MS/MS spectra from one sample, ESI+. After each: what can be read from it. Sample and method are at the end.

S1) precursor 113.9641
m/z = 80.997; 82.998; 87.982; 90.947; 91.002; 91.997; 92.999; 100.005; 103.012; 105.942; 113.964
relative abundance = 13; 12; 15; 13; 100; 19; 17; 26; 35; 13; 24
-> Likely inorganic or metal-containing ion. This scan alone may not settle the call. tR 504 s.

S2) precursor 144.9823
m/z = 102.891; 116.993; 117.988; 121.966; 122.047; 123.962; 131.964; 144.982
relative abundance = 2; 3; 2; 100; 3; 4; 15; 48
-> Likely inorganic or metal-containing ion. tR 466 s.

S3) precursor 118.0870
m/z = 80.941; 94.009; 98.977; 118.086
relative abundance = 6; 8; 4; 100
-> Ion formula probably C5H12NO2+. tR 486 s.

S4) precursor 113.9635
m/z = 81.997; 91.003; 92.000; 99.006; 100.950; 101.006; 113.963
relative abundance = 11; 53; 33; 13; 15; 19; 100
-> Likely inorganic or metal-containing ion. This scan alone may not settle the call. tR 438 s.

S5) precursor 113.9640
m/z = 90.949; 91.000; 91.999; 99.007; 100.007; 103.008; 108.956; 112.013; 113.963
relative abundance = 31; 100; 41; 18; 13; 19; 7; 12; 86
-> Likely inorganic or metal-containing ion. This scan alone may not settle the call. tR 472 s.

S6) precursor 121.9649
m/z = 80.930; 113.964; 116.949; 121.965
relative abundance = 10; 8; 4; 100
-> Likely inorganic or metal-containing ion. This scan alone may not settle the call. tR 485 s.

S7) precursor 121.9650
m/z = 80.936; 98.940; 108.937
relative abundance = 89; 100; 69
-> Likely inorganic or metal-containing ion. tR 451 s.

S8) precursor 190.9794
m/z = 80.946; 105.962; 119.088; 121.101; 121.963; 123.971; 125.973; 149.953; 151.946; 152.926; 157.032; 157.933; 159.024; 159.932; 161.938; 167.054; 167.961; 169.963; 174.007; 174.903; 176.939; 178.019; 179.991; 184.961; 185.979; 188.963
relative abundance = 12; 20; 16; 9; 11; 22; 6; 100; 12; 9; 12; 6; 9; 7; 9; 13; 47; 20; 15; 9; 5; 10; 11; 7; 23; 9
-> Likely inorganic or metal-containing ion. This scan alone may not settle the call. tR 477 s.

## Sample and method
Organism: Citrus sinensis
Mass spectrometer: maXis 4G
Preparation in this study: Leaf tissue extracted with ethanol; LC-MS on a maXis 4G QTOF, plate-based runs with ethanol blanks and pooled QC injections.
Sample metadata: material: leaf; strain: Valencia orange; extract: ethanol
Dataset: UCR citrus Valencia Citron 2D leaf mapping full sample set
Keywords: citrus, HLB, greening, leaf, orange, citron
